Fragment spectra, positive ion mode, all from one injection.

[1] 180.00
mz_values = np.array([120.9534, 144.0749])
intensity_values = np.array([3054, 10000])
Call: Likely inorganic or metal-containing ion. A better scan would help confirm this. Confidence 0.78. RT 282 s.

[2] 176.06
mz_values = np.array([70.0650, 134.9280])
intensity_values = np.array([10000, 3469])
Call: Likely inorganic or metal-containing ion. A better scan would help confirm this. Confidence 0.78. RT 283 s.

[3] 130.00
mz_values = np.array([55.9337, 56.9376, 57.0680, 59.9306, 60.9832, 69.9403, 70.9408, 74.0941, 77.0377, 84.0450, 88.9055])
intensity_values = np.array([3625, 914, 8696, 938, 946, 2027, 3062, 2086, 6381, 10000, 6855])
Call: Likely inorganic or metal-containing ion. Confidence 0.80. RT 289 s.

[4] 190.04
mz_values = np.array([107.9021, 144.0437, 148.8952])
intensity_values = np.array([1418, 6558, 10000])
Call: Likely inorganic or metal-containing ion. A better scan would help confirm this. Confidence 0.78. RT 291 s.

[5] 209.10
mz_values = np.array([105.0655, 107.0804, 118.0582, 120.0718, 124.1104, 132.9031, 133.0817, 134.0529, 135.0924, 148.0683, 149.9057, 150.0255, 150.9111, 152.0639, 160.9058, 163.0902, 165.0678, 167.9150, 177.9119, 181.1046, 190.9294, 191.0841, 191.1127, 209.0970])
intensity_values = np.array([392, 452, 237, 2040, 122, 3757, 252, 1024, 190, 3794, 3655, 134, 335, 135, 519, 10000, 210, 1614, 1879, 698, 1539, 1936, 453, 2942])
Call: Likely inorganic or metal-containing ion. A better scan would help confirm this. Confidence 0.78. RT 292 s.

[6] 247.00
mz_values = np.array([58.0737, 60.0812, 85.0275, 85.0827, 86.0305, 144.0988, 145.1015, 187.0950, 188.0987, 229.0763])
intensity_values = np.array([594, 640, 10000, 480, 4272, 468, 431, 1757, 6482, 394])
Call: Likely inorganic or metal-containing ion. A better scan would help confirm this. Confidence 0.78. RT 292 s.

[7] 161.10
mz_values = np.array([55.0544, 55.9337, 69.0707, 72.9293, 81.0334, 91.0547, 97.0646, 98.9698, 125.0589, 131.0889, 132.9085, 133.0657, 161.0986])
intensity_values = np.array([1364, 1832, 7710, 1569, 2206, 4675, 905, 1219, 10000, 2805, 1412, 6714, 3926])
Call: Likely inorganic or metal-containing ion. A better scan would help confirm this. Confidence 0.78. RT 294 s.

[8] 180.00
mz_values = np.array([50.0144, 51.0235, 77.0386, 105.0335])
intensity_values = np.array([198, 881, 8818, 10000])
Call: Likely inorganic or metal-containing ion. A better scan would help confirm this. Confidence 0.78. RT 295 s.

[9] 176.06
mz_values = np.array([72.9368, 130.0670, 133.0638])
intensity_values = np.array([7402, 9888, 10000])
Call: Likely inorganic or metal-containing ion. A better scan would help confirm this. Confidence 0.78. RT 296 s.

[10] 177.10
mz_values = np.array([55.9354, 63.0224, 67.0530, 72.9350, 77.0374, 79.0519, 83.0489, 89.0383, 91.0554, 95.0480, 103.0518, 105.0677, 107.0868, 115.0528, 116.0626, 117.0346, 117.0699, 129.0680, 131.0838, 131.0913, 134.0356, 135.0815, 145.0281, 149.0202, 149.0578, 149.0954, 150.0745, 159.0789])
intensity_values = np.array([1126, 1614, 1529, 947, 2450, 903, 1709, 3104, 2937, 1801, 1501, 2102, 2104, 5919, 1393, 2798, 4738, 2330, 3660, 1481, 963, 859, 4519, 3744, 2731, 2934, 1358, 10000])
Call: Small ions: 89.0383 C7H5+, 83.0489 C5H7O+. RT 297 s.

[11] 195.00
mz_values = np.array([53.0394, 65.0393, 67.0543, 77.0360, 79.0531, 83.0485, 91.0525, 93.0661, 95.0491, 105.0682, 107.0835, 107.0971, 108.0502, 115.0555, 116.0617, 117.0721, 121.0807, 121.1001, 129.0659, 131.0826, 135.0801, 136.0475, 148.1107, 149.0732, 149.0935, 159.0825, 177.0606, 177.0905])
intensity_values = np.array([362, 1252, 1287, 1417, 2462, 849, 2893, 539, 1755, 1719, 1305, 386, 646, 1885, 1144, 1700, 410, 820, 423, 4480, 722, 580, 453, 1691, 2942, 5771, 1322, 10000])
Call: No confident match or formula. RT 297 s.

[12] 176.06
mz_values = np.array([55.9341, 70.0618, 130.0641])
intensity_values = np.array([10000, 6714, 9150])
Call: Likely inorganic or metal-containing ion. A better scan would help confirm this. Confidence 0.78. RT 298 s.

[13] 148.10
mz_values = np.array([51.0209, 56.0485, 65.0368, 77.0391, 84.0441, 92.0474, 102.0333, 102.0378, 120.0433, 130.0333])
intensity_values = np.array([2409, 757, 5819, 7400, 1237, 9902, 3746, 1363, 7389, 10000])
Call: Likely inorganic or metal-containing ion. A better scan would help confirm this. Confidence 0.78. RT 299 s.

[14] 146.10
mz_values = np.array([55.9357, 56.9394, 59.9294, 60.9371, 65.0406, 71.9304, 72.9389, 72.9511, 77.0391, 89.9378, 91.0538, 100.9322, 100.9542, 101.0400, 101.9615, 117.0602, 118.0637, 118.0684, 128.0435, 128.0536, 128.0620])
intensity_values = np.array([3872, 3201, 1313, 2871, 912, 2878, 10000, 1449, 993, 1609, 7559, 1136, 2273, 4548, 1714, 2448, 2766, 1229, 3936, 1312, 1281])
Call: Likely inorganic or metal-containing ion. A better scan would help confirm this. Confidence 0.78. RT 299 s.

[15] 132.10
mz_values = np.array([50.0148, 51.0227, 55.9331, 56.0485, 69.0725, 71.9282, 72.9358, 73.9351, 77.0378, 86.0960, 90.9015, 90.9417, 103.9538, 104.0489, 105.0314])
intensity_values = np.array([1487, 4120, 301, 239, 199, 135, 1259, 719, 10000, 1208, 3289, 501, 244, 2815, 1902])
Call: Small ions: 86.0960 C5H12N+. The spectrum may be mixed. RT 299 s.

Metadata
Source: Mus musculus
Acquired on: ABI Sciex 5600 TripleTOF
Preparation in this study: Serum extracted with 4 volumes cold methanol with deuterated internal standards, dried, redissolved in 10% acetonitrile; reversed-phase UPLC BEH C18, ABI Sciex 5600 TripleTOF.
Material: serum
Genotype: Ahr heterozygous (Ahr+/-)
Treatment: none (chow diet)
Run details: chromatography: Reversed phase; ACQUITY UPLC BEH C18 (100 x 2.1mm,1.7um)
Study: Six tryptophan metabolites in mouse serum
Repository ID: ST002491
